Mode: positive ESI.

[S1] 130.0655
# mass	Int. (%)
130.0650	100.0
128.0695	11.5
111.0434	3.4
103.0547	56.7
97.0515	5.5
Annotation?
Ion formula C9H8N+; adduct and structure open. A better scan would help confirm this. Estimated probability 0.94. Retention 73 s.
Fragment ions: 103.0547 C8H7+; 130.0650 C9H8N+ precursor

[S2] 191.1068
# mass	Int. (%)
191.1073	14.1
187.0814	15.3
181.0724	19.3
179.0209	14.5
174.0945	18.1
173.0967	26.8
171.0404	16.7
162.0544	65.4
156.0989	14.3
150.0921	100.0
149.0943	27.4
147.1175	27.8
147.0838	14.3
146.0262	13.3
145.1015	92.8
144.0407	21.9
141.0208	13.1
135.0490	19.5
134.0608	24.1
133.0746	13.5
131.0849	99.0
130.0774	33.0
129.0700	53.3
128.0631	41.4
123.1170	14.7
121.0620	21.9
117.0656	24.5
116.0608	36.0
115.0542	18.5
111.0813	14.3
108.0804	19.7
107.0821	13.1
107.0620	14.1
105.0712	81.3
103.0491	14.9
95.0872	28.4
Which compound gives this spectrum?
Ion formula C12H15O2+; adduct and structure open. Much of the strong signal is not assigned to this ion. Retention 166 s.

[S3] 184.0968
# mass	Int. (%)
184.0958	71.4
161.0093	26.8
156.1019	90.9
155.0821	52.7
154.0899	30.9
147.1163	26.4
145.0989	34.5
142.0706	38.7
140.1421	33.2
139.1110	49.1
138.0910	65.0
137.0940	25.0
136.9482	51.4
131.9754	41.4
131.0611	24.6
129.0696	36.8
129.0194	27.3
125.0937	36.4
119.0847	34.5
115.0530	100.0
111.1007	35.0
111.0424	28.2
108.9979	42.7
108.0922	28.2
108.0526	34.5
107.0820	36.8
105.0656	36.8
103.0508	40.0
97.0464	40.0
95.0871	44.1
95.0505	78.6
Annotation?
Tentative composition C9H14NO3+. Retention 168 s.

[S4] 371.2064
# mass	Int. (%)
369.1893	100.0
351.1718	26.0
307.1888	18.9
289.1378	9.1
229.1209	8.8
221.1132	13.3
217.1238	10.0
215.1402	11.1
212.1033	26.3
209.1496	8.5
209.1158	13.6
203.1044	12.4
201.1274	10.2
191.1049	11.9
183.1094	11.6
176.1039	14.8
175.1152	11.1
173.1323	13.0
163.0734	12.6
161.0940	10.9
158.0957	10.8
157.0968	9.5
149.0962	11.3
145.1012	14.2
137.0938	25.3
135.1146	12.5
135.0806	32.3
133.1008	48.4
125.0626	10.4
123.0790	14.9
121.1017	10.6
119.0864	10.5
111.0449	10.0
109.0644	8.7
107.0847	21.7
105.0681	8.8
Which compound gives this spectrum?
Tentative composition C19H31O7+. Retention 194 s.

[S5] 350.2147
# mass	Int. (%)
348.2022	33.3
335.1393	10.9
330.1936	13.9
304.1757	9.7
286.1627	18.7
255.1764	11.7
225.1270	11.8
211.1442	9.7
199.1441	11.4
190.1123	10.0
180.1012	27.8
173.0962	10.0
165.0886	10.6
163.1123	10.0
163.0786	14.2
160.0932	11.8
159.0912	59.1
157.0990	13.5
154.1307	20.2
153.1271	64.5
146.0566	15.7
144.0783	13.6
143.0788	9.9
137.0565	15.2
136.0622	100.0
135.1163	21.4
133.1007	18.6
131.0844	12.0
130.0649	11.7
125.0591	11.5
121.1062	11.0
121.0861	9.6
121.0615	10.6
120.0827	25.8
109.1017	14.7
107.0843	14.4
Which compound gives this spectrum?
Fragments with one fitting formula: 163.1123 C11H15O+, 135.1163 C10H15+, 133.1007 C10H13+, 130.0649 C9H8N+, 109.1017 C8H13+. Retention 198 s.

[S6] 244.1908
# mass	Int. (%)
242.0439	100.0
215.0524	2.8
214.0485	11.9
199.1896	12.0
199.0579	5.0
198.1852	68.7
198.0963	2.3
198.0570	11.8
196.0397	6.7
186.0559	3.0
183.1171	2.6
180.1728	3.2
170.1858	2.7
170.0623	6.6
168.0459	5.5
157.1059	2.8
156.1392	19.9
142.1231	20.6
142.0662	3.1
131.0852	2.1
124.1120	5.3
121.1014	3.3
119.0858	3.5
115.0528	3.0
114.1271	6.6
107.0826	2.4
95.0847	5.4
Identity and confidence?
Ion formula C13H26NO3+; adduct and structure open. Retention 205 s.

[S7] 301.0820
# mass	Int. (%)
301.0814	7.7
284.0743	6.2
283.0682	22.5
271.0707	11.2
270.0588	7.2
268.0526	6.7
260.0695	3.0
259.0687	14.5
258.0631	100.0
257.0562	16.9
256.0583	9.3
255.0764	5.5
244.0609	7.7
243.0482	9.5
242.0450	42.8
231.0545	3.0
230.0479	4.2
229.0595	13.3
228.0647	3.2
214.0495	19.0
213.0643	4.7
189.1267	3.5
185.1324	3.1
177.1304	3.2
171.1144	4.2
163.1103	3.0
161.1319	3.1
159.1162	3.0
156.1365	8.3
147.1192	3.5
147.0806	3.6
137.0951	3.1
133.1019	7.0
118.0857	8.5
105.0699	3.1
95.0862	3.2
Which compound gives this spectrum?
Tentative composition C15H13N2O5+. Estimated probability 0.51. Retention 207 s.
Fragment ions: 214.0495 C12H8NO3+; 229.0595 C12H9N2O3+; 242.0450 C13H8NO4+; 244.0609 C13H10NO4+; 255.0764 C14H11N2O3+; 257.0562 C13H9N2O4+; 258.0631 C13H10N2O4+•; 271.0707 C14H11N2O4+; 301.0814 C15H13N2O5+ precursor

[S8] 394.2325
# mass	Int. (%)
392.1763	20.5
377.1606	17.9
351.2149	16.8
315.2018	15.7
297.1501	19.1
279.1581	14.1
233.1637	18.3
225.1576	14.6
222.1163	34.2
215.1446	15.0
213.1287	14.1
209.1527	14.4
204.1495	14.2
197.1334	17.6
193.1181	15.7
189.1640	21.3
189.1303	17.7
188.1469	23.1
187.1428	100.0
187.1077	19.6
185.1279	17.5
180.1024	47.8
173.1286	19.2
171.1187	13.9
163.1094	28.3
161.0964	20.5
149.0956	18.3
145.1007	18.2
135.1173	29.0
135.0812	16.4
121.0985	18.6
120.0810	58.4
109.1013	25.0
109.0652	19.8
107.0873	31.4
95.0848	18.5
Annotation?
Tentative composition C20H32N3O5+. Estimated probability 0.60. Retention 211 s.
Fragment ions: 95.0848 C7H11+; 109.0652 C7H9O+; 109.1013 C8H13+; 120.0810 C8H10N+; 135.0812 C9H11O+; 135.1173 C10H15+; 145.1007 C11H13+; 149.0956 C10H13O+; 161.0964 C11H13O+; 163.1094 C9H13N3+•; 173.1286 C8H17N2O2+; 180.1024 C10H14NO2+; 185.1279 C9H17N2O2+; 187.1077 C8H15N2O3+; 189.1640 C14H21+; 193.1181 C7H17N2O4+; 204.1495 C12H18N3+; 209.1527 C13H21O2+; 233.1637 C14H21N2O+; 279.1581 C16H23O4+

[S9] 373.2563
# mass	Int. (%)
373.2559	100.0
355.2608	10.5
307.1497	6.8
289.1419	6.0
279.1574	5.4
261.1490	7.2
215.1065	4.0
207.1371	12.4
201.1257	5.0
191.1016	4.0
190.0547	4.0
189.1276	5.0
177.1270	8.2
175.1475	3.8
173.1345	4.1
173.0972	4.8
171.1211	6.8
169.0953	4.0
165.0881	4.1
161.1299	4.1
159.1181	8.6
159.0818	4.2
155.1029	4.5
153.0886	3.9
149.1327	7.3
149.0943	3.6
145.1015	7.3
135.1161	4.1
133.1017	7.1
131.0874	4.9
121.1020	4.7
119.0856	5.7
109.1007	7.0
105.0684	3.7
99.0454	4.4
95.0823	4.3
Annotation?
Fragments with one fitting formula: 149.1327 C11H17+, 145.1015 C11H13+, 135.1161 C10H15+, 133.1017 C10H13+, 119.0856 C9H11+, 109.1007 C8H13+. Retention 226 s.

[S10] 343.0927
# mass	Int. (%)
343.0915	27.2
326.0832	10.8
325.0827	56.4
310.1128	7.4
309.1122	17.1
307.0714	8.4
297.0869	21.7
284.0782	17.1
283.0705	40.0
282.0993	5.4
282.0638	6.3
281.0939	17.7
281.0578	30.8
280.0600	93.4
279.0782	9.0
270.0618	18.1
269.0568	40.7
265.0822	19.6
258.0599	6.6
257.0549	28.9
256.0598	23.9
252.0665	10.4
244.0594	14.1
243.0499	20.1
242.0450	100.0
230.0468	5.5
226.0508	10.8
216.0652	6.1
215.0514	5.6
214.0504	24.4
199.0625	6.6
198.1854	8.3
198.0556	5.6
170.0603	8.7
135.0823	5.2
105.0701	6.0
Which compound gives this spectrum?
Ion C17H15N2O6+, likely [M+H]+ of C17H14N2O6; structure open. Estimated probability 0.87. Retention 227 s.
Fragment ions: 105.0701 C8H9+; 170.0603 C11H8NO+; 198.0556 C12H8NO2+; 214.0504 C12H8NO3+; 216.0652 C12H10NO3+; 226.0508 C13H8NO3+; 242.0450 C13H8NO4+; 244.0594 C13H10NO4+; 252.0665 C15H10NO3+; 256.0598 C14H10NO4+; 257.0549 C13H9N2O4+; 269.0568 C14H9N2O4+; 280.0600 C16H10NO4+; 283.0705 C15H11N2O4+; 284.0782 C15H12N2O4+•; 297.0869 C16H13N2O4+; 307.0714 C17H11N2O4+; 325.0827 C17H13N2O5+; 343.0915 C17H15N2O6+ precursor

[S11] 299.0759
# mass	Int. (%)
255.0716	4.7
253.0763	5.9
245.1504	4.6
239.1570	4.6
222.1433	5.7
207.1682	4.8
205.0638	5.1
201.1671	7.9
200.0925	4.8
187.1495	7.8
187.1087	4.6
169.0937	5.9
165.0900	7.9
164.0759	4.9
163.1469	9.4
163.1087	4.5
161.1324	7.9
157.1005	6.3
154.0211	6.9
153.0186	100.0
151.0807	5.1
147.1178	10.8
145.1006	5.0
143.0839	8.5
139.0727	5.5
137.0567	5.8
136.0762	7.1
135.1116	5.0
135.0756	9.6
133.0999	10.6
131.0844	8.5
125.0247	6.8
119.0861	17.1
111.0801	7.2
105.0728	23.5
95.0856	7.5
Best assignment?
Tentative composition C13H15O8+. Class: Benzene and substituted derivatives. Estimated probability 0.60. Retention 234 s.
Fragment ions: 95.0856 C7H11+; 111.0801 C7H11O+; 119.0861 C9H11+; 131.0844 C10H11+; 153.0186 C7H5O4+; 165.0900 C10H13O2+

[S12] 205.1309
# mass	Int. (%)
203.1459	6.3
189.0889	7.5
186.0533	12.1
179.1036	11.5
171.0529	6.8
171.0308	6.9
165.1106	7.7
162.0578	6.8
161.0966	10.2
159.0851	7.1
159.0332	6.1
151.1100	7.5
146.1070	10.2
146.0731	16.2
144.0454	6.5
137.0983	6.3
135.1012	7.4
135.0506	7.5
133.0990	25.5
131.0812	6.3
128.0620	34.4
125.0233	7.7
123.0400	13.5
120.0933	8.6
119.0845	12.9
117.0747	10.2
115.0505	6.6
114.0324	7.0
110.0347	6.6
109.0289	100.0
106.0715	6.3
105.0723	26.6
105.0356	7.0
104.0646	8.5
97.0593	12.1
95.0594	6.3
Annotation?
Fragments with one fitting formula: 135.1012 C6H15O3+, 131.0812 C5H11N2O2+. Retention 244 s.

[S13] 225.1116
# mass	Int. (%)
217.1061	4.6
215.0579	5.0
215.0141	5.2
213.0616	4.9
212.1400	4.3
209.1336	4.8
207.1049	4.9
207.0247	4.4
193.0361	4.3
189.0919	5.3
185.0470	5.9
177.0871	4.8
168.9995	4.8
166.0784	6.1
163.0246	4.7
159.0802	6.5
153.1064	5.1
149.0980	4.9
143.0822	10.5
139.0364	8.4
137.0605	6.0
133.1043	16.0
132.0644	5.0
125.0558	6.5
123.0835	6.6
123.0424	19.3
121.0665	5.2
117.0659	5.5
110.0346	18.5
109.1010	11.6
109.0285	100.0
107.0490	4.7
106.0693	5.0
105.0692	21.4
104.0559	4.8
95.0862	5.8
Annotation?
Ion C12H17O4+, likely [M+H]+ of C12H16O4; structure open. Estimated probability 0.76. Retention 244 s.
Fragment ions: 95.0862 C7H11+; 105.0692 C8H9+; 107.0490 C7H7O+; 109.0285 C6H5O2+; 109.1010 C8H13+; 137.0605 C8H9O2+; 159.0802 C11H11O+

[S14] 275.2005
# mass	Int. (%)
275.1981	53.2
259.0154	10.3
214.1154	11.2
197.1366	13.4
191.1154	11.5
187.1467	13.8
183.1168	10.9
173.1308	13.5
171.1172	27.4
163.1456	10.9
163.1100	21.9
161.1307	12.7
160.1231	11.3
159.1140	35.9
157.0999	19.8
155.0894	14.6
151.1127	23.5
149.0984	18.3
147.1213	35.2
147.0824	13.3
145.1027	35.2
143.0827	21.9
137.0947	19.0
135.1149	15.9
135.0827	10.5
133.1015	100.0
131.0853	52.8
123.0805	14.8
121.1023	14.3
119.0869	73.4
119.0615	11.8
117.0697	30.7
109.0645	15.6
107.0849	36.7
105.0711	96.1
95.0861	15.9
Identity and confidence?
Fragments with one fitting formula: 171.1172 C13H15+, 133.1015 C10H13+, 131.0853 C10H11+, 123.0805 C8H11O+, 117.0697 C9H9+, 107.0849 C8H11+, 95.0861 C7H11+. Retention 252 s.

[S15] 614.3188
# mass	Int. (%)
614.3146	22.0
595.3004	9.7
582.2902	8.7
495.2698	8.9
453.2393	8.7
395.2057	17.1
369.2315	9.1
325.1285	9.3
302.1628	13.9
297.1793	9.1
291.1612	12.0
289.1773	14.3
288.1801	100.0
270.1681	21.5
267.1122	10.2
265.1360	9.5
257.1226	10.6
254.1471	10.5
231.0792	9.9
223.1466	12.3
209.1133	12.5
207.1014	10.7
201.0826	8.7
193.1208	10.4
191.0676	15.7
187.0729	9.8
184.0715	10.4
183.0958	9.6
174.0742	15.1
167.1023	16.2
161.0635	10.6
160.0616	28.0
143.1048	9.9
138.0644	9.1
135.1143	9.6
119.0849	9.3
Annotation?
Fragments with one fitting formula: 160.0616 C7H6N5+, 119.0849 C9H11+. Retention 256 s.

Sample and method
Sample origin: Atta texana
Acquired on: maXis
Method: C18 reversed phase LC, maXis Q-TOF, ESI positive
Material: fungus garden
Extract: dichloromethane-methanol (2:1)
Setting: fungus garden layer A
Title: 3D Atta texana fungus garden deconstruction - raw data
